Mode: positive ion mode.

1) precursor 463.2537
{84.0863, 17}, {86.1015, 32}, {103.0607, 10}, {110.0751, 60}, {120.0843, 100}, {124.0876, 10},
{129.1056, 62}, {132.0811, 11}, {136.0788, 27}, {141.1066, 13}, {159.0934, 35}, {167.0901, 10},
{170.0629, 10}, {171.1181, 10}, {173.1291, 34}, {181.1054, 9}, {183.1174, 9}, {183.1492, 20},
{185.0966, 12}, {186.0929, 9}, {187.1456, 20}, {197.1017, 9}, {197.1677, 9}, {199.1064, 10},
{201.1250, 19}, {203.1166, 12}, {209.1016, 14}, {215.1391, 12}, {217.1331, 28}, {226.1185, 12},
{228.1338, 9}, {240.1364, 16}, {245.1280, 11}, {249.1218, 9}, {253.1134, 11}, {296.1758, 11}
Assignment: The ion is C23H35N4O6+. A better scan would help confirm this. Much of the strong signal is not assigned to this ion. It comes off at 3.5 min.

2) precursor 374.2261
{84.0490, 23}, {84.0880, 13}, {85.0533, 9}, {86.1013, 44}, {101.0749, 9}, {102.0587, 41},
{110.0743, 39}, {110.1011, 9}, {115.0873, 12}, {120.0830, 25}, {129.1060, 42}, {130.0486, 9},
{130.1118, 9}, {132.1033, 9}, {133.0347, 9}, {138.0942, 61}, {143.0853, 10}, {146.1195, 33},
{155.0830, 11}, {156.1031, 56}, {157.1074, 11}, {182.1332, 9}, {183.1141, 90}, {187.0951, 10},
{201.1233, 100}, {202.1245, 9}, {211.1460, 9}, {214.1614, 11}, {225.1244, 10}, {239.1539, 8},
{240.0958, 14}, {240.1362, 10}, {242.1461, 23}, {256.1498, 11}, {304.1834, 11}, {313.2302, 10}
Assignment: Ion formula probably C17H32N3O6+. Much of the strong signal is not assigned to this ion. It comes off at 3.5 min.

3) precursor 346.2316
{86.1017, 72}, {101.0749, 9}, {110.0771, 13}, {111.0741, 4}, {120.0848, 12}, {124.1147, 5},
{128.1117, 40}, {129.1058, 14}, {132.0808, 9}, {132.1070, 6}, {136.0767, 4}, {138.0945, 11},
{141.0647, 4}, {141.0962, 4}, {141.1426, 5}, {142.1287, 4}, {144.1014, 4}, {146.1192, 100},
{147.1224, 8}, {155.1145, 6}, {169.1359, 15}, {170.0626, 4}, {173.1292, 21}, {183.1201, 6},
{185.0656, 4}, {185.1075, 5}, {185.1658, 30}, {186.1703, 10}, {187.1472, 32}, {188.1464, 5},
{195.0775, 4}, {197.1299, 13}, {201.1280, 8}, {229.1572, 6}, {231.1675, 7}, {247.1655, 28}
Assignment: Ion formula probably C16H32N3O5+. Much of the strong signal is not assigned to this ion. It comes off at 3.6 min.

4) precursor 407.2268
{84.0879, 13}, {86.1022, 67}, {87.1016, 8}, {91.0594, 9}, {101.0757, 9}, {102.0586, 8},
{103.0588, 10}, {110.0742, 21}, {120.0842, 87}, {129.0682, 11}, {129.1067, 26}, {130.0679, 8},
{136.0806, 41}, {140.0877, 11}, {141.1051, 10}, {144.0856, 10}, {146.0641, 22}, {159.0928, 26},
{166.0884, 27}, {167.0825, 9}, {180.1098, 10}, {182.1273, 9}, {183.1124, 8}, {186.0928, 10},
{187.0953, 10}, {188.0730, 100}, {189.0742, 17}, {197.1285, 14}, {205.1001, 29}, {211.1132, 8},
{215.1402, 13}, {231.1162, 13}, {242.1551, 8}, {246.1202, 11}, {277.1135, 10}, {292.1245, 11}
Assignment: Ion formula probably C20H31N4O5+. Much of the strong signal is not assigned to this ion. It comes off at 3.6 min.

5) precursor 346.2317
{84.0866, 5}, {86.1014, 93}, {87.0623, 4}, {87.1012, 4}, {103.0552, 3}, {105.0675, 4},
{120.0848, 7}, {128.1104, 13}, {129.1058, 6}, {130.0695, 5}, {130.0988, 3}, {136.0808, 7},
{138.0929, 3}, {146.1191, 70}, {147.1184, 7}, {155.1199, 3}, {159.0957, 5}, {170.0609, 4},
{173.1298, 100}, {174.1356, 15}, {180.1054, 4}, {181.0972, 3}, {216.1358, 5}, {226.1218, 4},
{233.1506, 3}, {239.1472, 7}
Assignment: Ion formula probably C16H32N3O5+. A better scan would help confirm this. Much of the strong signal is not assigned to this ion. It comes off at 3.8 min.

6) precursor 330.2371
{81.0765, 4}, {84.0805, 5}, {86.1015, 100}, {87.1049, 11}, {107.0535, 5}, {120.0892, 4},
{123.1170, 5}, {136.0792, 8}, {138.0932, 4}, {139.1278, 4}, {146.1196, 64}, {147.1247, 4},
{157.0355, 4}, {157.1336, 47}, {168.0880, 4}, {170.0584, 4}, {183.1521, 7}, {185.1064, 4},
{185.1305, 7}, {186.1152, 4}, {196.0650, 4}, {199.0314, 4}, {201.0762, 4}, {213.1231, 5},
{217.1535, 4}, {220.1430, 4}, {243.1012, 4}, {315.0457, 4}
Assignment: Ion formula probably C16H32N3O4+. Much of the strong signal is not assigned to this ion. It comes off at 3.8 min.

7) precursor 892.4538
{136.0790, 4}, {199.1445, 4} <C10H19N2O2+>, {248.1242, 7} <C9H18N3O5+>, {256.1449, 6} <C15H18N3O+>, {284.1402, 11} <C16H18N3O2+>, {385.1851, 7},
{513.2438, 7}, {531.2552, 100}, {532.2579, 29}, {533.2595, 7}, {645.3372, 4}, {694.3192, 22},
{695.3212, 8}, {746.3860, 7}, {747.3872, 4}, {892.4574, 40} <precursor>
Assignment: Likely CC(C)C(N)C(=O)NC(C(=O)NC(Cc1ccc(O)cc1)C(=O)N1CCCC1C(=O)NC(Cc1c[nH]c2ccccc12)C(=O)NC(C(=O)NC(CCC(N)=O)C(=O)O)C(C)O)C(C)C or a close isomer (C44H61N9O11, [M+H]+). Likely class: Polypeptides. It comes off at 3.8 min.
Candidates for C44H61N9O11 [M+H]+, with the chance of each: 0.77 CC(C)C(N)C(=O)NC(C(=O)NC(Cc1ccc(O)cc1)C(=O)N1CCCC1C(=O)NC(Cc1c[nH]c2ccccc12)C(=O)NC(C(=O)NC(CCC(N)=O)C(=O)O)C(C)O)C(C)C; 0.23 other

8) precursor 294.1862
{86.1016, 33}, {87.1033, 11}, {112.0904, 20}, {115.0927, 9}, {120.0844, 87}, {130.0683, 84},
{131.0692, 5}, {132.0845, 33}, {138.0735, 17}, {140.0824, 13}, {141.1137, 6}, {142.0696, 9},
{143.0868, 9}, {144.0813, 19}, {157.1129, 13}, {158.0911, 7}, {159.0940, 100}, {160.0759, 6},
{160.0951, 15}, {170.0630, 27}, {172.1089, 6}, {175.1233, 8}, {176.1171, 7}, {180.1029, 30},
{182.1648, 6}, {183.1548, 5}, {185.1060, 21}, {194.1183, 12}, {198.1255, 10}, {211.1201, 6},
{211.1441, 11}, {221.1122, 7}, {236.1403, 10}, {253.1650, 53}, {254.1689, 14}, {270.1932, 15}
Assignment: Fragments with one fitting formula: 144.0813 C10H10N+. Formula: undetermined. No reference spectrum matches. It comes off at 3.8 min.

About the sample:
Sample origin: Mus musculus
Acquired on: maXis 4G
Run details: material: stomach; treatment: taurocholic acid gavage; extract: methanol-water (7:3)
Data set: Bile acids gavage experiment
Tags: bile acids, mice
